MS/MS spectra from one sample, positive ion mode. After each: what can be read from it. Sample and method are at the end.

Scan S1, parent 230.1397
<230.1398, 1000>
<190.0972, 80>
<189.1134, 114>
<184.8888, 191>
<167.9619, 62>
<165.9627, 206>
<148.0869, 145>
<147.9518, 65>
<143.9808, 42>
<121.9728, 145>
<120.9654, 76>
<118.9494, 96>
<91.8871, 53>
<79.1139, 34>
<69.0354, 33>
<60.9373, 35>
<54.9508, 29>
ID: Tentative composition C12H16N5+. A better scan would help confirm this. Eluted at 7.3 min.

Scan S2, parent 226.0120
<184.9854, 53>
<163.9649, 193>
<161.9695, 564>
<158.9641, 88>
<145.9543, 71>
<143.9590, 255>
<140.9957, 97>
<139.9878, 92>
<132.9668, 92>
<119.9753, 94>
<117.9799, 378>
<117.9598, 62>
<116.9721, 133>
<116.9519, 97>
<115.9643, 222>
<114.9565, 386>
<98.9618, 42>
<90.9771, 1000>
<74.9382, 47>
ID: Reads as inorganic or metal-containing ion. (p = 0.80). Eluted at 7.3 min.

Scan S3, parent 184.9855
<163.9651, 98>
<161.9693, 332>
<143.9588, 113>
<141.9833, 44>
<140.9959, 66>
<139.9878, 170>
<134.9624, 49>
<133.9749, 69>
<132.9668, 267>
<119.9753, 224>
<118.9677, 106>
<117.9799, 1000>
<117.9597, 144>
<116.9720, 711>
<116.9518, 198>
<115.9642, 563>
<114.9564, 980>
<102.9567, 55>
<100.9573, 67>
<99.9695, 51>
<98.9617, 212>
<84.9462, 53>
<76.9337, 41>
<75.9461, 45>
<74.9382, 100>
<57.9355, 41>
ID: Reads as inorganic or metal-containing ion. (p = 0.80). Eluted at 7.8 min.

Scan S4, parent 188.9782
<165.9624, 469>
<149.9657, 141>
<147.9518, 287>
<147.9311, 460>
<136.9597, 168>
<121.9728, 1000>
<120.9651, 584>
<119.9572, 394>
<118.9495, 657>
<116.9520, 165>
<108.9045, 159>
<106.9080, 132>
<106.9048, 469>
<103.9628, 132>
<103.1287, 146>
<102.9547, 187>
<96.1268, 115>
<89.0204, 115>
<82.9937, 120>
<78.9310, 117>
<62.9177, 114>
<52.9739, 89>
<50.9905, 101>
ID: Reads as inorganic or metal-containing ion. (p = 0.65). Eluted at 7.3 min.

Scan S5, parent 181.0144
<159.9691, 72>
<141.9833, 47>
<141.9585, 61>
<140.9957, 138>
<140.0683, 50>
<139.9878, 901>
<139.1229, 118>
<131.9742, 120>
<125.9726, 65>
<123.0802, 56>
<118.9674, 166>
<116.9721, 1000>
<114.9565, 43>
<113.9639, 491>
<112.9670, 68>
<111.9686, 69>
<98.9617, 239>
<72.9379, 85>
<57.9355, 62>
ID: Reads as inorganic or metal-containing ion. (p = 0.80). Eluted at 7.3 min.

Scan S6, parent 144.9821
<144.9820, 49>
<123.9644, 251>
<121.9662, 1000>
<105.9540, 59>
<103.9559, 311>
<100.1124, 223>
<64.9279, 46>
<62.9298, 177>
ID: Reads as inorganic or metal-containing ion. (p = 0.80). Eluted at 7.4 min.

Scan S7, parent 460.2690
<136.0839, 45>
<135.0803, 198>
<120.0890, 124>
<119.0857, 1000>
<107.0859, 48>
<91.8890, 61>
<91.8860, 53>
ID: Tentative composition C26H38NO6+. A better scan would help confirm this. (p = 0.70). Eluted at 7.4 min.

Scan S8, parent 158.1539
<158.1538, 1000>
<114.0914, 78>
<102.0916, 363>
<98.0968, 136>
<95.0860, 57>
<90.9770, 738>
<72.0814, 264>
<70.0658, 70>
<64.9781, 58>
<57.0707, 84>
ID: Likely formula C9H19NO ([M+H]+, ion C9H20NO+). (p = 0.82). Eluted at 7.4 min.

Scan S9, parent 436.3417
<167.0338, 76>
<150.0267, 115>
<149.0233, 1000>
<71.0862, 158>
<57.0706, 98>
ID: Likely formula C26H42O4 ([M+NH4]+, ion C26H46NO4+). (p = 0.91). Eluted at 7.5 min.
Chance of each structure for C26H42O4 [M+NH4]+: 0.11 Dinonyl phthalate, CCCCCCCCCOC(=O)c1ccccc1C(=O)OCCCCCCCCC; 0.05 Octyl decyl phthalate, CCCCCCCCCCOC(=O)c1ccccc1C(=O)OCCCCCCCC; 0.04 1-O-heptyl 2-O-undecyl benzene-1,2-dicarboxylate, CCCCCCCCCCCOC(=O)c1ccccc1C(=O)OCCCCCCC; 0.03 bis(2-ethylheptyl) benzene-1,2-dicarboxylate, CCCCCC(CC)COC(=O)c1ccccc1C(=O)OCC(CC)CCCCC; 0.77 something else

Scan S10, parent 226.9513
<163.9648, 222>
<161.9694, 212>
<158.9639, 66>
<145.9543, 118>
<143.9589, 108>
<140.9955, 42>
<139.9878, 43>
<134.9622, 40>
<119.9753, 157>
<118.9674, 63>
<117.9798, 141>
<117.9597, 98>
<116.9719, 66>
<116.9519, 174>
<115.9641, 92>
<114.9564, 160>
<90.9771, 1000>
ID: Reads as inorganic or metal-containing ion. (p = 0.80). Eluted at 7.3 min.

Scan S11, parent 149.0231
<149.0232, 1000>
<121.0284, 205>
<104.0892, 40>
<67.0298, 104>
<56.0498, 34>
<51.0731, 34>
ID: Ion formula C8H5O3+; adduct and structure open. May be an in-source fragment. Eluted at 7.5 min.

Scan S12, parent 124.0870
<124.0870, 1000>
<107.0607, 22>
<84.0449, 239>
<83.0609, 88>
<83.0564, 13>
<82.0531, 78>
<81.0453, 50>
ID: Ion formula C6H10N3+; adduct and structure open. Eluted at 7.6 min.

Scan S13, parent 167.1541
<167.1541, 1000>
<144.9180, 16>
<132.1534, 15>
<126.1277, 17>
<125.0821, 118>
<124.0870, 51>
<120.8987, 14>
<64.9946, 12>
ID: Tentative composition C10H19N2+. A better scan would help confirm this. Eluted at 7.6 min.

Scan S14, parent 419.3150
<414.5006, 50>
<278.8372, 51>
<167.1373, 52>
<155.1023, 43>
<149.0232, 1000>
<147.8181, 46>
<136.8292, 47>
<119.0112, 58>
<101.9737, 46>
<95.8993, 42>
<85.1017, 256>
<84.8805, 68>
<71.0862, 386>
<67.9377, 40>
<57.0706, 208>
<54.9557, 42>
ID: [M+H]+ of C26H42O4; a weak lead is Diisononyl phthalate, CC(C)CCCCCCOC(=O)c1ccccc1C(=O)OCCCCCCC(C)C or something close to it. A better scan would help confirm this. (p = 0.51). Eluted at 7.8 min.
Chance of each structure for C26H42O4 [M+H]+: 0.51 Diisononyl phthalate, CC(C)CCCCCCOC(=O)c1ccccc1C(=O)OCCCCCCC(C)C; 0.06 Bis(3,5,5-trimethylhexyl) phthalate, CC(CCOC(=O)c1ccccc1C(=O)OCCC(C)CC(C)(C)C)CC(C)(C)C; 0.04 CC(C)CCCCCCCOC(=O)c1ccccc1C(=O)OCCCCCC(C)C; 0.03 bis(2,6-dimethylheptyl) benzene-1,2-dicarboxylate, CC(C)CCCC(C)COC(=O)c1ccccc1C(=O)OCC(C)CCCC(C)C; 0.36 something else

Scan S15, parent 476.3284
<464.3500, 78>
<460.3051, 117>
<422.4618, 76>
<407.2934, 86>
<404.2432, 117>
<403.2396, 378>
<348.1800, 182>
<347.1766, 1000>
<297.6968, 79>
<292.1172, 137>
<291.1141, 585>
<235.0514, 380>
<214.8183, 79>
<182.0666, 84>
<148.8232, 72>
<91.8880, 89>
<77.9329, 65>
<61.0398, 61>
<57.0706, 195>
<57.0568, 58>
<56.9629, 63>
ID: Tentative composition C28H47NO3P+. Eluted at 7.5 min.

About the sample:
Source: Homo sapiens
Mass spectrometer: Q Exactive
Study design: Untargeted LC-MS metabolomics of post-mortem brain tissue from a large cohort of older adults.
Material: brain tissue
Project: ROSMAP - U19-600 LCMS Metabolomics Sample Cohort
Tags: brain
